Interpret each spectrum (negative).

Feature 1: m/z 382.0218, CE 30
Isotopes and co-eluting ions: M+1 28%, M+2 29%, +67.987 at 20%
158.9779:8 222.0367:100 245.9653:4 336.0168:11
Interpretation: Mass differences fit CH2O2 to 336.0168. RT = 0.5 min

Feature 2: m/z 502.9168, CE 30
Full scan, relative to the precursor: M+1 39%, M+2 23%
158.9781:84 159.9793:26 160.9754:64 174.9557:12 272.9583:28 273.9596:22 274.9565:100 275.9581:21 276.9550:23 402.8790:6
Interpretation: Reads as inorganic or metal-containing ion. RT = 0.5 min

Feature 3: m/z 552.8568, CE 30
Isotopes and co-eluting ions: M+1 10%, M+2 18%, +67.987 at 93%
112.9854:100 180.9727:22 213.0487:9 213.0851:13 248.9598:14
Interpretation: Reads as inorganic or metal-containing ion. RT = 0.6 min

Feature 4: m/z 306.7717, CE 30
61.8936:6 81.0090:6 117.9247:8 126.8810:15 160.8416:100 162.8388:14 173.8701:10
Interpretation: Reads as inorganic or metal-containing ion. RT = 0.5 min

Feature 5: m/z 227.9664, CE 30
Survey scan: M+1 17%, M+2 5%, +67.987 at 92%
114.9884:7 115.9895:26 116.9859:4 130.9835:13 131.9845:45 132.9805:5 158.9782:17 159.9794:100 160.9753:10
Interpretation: Reads as inorganic or metal-containing ion. RT = 0.6 min

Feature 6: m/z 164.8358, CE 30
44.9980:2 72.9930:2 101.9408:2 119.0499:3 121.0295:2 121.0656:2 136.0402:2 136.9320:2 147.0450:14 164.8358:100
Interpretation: Unassigned. RT = 0.1 min

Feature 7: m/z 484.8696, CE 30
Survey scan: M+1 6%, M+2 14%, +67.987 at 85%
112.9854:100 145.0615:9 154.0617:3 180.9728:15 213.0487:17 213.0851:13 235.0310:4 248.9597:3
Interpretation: Probably not a sample metabolite as such: salt cluster ion, C7H7O14Na4K2-. RT = 0.6 min

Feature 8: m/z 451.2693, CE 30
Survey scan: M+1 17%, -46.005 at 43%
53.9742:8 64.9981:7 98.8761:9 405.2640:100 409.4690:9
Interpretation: Best ion formula, uncertain: C25H39O7-. RT = 0.3 min.
Peaks: 405.2640 C24H37O5-

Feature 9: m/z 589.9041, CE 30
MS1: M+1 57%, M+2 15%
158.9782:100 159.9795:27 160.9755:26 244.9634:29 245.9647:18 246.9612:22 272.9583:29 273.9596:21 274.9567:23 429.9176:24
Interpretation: Reads as inorganic or metal-containing ion. RT = 0.5 min

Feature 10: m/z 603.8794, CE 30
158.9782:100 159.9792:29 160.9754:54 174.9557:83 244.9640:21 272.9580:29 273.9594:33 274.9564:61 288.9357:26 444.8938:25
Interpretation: Reads as inorganic or metal-containing ion. The spectrum may be mixed. RT = 0.5 min

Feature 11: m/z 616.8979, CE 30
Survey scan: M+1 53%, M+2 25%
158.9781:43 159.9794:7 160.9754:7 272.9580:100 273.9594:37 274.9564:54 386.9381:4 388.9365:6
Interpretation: Reads as inorganic or metal-containing ion. RT = 0.5 min

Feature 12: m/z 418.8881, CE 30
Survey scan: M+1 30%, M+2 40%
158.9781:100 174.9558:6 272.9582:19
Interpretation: Reads as inorganic or metal-containing ion. RT = 0.5 min

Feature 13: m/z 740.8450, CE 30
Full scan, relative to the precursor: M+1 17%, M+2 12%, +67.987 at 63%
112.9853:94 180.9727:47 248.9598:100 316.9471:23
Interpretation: Probably not a sample metabolite as such: salt cluster ion, C11H11O22Na9K-. RT = 0.6 min

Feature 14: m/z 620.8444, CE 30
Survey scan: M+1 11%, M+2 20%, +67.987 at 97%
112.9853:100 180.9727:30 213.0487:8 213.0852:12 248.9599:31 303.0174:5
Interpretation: Reads as inorganic or metal-containing ion. RT = 0.6 min

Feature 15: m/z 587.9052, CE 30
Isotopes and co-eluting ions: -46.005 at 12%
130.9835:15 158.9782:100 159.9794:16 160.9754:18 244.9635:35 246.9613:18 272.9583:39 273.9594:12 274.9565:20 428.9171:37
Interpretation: Reads as inorganic or metal-containing ion. RT = 0.5 min

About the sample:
Source: Mus musculus
Instrument: Thermo Orbitrap Exploris 120
Sample: dose: 24 mg/kg; strain: C57BL/6J; extract: 80% methanol-water; treatment: sodium fluoride (gavage); material: ileal contents; time: 8 weeks
Study: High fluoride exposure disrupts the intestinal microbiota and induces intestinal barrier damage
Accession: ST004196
